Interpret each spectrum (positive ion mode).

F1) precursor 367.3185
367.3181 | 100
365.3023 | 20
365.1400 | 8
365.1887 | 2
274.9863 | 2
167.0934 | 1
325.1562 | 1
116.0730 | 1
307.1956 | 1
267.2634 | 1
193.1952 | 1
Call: Best ion formula, uncertain: C21H44NaO3+. A better scan would help confirm this. Elutes at 481 s.

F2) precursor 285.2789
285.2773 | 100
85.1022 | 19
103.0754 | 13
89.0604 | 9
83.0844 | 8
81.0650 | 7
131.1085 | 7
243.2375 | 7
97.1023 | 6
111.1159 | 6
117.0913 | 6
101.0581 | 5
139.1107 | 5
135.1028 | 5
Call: Fragment formulas: 139.1107 C9H15O+, 117.0913 C6H13O2+, 111.1159 C8H15+, 103.0754 C5H11O2+. Ion formula C18H37O2+; adduct and structure open. Elutes at 482 s.

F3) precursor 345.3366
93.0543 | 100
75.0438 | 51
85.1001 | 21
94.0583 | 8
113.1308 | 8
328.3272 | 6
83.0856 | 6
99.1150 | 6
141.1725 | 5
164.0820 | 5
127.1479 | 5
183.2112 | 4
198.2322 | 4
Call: Probably MG O-18:0, C21H44O3, as [M+H]+. A better scan would help confirm this. Elutes at 482 s.

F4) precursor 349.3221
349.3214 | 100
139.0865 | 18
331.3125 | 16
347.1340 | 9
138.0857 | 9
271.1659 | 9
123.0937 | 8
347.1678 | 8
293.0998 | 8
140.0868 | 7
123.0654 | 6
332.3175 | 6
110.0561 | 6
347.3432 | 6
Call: Neutral losses: H2O to 331.3125. Best ion formula, uncertain: C22H41N2O+. A better scan would help confirm this. Elutes at 484 s.

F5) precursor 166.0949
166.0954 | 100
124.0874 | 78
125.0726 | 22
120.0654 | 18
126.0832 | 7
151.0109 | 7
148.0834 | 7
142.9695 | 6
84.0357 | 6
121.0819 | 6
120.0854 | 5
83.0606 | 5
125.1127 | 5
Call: C6H13N3NaO+; most likely C6H13N3O as [M+Na]+. No structure assigned. A better scan would help confirm this. Elutes at 488 s.

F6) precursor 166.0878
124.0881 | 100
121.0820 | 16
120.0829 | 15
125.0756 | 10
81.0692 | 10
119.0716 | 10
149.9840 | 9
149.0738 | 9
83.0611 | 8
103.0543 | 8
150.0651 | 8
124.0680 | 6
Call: Neutral losses: CH2O2 to 120.0829. By mass alone: 103.0543 C8H7+. Formula: undetermined. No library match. Elutes at 489 s.

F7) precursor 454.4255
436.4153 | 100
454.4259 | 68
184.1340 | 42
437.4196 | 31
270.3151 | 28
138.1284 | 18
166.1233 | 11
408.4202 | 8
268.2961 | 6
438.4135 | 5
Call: Neutral losses: H2O to 436.4153. Main product ions: 436.4153 C28H54NO2+, 408.4202 C27H54NO+, 270.3151 C18H40N+, 184.1340 C10H18NO2+, 166.1233 C10H16NO+, 138.1284 C9H16N+. Tentatively 10-(octadecylamino)-10-oxodecanoic acid, CCCCCCCCCCCCCCCCCCNC(=O)CCCCCCCCC(=O)O or a related isomer (C28H55NO3, [M+H]+). Class: Fatty Acyls. Elutes at 495 s.
Candidates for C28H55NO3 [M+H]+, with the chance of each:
  10-(octadecylamino)-10-oxodecanoic acid, CCCCCCCCCCCCCCCCCCNC(=O)CCCCCCCCC(=O)O (0.67)
  something else (0.33)

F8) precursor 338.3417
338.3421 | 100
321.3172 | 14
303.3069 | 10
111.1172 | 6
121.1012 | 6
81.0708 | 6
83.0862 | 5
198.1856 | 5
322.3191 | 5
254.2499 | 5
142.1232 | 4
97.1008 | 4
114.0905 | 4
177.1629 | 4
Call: Peaks explained: 121.1012 C9H13+, 111.1172 C8H15+, 81.0708 C6H9+. Ion formula C22H44NO+; adduct and structure open. Elutes at 495 s.

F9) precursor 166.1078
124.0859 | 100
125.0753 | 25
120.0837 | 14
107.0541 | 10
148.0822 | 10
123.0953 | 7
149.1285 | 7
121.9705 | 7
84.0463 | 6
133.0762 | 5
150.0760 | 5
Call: By mass alone: 150.0760 C5H12NO4+. Formula: undetermined. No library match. Elutes at 499 s.

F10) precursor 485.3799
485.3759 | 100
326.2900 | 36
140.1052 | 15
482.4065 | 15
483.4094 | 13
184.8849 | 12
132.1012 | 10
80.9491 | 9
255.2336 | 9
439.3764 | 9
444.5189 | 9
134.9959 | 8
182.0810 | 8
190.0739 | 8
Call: Formula: undetermined. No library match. Elutes at 508 s.

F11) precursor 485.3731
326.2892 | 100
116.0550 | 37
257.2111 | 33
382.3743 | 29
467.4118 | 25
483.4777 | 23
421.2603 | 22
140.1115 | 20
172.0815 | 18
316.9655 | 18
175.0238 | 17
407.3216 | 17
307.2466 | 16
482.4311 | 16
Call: Formula: undetermined. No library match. Elutes at 509 s.

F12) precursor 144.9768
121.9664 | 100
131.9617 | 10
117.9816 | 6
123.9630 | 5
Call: Likely inorganic or metal-containing ion. A better scan would help confirm this. Elutes at 513 s.

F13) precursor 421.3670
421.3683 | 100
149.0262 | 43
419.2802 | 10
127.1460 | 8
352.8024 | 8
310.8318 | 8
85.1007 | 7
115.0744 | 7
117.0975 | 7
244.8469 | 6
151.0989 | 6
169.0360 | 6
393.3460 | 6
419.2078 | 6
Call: By mass alone: 85.1007 C6H13+. Formula: undetermined. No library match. Elutes at 520 s.

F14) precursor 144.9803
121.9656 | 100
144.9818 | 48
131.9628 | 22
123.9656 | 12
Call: Likely inorganic or metal-containing ion. Elutes at 523 s.

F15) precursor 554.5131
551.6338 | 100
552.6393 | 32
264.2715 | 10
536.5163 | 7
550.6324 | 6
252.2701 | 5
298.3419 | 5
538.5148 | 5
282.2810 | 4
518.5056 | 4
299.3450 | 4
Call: Ion formula C34H68NO4+; adduct and structure open. A better scan would help confirm this. Some main peaks are unassigned, so the spectrum may be mixed. Elutes at 524 s.

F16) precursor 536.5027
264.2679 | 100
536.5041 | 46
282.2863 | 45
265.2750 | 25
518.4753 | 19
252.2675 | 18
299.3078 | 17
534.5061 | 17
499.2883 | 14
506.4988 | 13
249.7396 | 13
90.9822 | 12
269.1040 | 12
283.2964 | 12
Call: Fragments: 264.2679 C18H34N+, 252.2675 C17H34N+. Probably Cer 34:2;O2, C34H65NO3, as [M+H]+. Elutes at 524 s.

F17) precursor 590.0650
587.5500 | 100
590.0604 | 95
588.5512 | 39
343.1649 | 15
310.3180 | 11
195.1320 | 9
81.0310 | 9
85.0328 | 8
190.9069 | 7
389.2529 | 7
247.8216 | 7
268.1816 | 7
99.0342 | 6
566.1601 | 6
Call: Likely inorganic or metal-containing ion. A better scan would help confirm this. Elutes at 525 s.

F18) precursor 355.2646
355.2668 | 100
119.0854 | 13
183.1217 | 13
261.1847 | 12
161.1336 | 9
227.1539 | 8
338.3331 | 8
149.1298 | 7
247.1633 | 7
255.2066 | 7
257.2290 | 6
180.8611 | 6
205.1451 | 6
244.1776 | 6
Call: By mass alone: 119.0854 C9H11+. Formula: undetermined. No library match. Elutes at 527 s.

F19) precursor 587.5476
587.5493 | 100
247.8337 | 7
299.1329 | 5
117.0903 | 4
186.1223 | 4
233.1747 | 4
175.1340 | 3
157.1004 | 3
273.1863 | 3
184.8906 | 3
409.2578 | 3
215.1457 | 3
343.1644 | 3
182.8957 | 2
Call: Best ion formula, uncertain: C36H72N2NaO2+. Another ion of the same compound would help confirm this. Elutes at 530 s.

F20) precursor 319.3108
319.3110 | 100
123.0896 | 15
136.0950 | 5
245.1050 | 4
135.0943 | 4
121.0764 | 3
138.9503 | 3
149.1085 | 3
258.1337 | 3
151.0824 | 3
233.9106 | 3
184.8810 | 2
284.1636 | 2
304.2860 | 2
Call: Best ion formula, uncertain: C21H39N2+. Elutes at 534 s.

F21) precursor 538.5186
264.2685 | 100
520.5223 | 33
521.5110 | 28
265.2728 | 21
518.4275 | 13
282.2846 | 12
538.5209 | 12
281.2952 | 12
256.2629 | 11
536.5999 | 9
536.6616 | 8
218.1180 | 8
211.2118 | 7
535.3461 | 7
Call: Main product ions: 264.2685 C18H34N+, 256.2629 C16H34NO+. A weak lead: Cer 34:1;O2, C34H67NO3, [M+H]+. Elutes at 534 s.

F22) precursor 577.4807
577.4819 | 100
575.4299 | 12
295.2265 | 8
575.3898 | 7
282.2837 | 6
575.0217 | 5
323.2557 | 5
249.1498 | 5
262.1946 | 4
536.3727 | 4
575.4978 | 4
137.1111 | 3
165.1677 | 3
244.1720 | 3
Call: Best ion formula, uncertain: C36H65O5+. A better scan would help confirm this. Elutes at 536 s.

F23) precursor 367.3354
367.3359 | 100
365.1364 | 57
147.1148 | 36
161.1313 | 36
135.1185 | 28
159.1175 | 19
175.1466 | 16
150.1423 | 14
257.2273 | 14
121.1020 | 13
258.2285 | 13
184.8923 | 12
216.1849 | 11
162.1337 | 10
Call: Peaks explained: 159.1175 C12H15+, 121.1020 C9H13+. Best ion formula, uncertain: C27H43+. Elutes at 537 s.

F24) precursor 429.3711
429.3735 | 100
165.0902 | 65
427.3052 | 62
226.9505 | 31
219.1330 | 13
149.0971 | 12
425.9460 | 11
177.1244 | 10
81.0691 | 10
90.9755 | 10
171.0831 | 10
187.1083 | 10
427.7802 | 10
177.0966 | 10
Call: Ion formula C29H49O2+; adduct and structure open. A better scan would help confirm this. Elutes at 537 s.

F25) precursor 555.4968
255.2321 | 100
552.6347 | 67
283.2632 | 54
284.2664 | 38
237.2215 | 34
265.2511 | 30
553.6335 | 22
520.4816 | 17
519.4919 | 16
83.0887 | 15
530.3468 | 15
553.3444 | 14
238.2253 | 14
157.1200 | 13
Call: Main product ions: 283.2632 C18H35O2+, 255.2321 C16H31O2+, 237.2215 C16H29O+. Best ion formula, uncertain: C34H67O5+. Some main peaks are unassigned, so the spectrum may be mixed. Elutes at 538 s.

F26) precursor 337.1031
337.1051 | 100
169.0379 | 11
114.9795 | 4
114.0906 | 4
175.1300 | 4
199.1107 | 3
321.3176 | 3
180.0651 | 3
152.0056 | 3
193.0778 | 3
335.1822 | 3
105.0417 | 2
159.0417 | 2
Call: Best ion formula, uncertain: C18H18NaO5+. A better scan would help confirm this. Elutes at 538 s.

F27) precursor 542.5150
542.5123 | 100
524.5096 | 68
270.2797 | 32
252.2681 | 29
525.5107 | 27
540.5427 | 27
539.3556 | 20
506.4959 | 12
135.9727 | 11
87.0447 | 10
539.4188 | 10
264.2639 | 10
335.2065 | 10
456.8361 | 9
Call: Fragment formulas: 270.2797 C17H36NO+, 252.2681 C17H34N+, 87.0447 C4H7O2+. Ion formula C33H68NO4+; adduct and structure open. Elutes at 538 s.

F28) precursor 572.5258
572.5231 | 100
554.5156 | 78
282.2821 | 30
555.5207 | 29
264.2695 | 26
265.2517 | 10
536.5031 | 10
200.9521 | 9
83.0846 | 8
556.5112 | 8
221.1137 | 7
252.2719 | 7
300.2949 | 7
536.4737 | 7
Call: Neutral losses: H2O to 554.5156, 2 H2O to 536.5031. Fragment formulas: 554.5156 C34H68NO4+, 265.2517 C18H33O+. C34H70NO5+; most likely C34H69NO5 as [M+H]+. No structure assigned. Elutes at 543 s.

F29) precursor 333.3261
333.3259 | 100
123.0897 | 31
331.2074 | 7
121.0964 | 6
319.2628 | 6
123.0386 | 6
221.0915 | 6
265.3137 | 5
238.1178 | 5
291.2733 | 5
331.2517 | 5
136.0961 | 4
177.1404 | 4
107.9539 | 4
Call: Ion formula C22H41N2+; adduct and structure open. A better scan would help confirm this. Elutes at 544 s.

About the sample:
Organism or sample type: Homo sapiens
Acquired on: impact
Time: day 6
Material: feces
Clinical group: healthy
Extract: ethanol-water (9:1)
Method: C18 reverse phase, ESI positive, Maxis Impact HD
Project: Malawi Legume Study
